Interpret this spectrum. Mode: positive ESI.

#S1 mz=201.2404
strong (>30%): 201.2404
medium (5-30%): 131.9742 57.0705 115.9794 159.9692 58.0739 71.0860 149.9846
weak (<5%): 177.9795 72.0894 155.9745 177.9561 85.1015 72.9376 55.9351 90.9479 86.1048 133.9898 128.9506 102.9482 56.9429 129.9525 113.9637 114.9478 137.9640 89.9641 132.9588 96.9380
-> No confident formula. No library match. RT 6.5 min.

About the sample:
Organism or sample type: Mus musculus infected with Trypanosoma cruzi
Instrument: q-exactive plus
Run details: health: chronic Chagas disease; treatment: Trypanosoma cruzi infection; material: left ventricle, inner wall
Project: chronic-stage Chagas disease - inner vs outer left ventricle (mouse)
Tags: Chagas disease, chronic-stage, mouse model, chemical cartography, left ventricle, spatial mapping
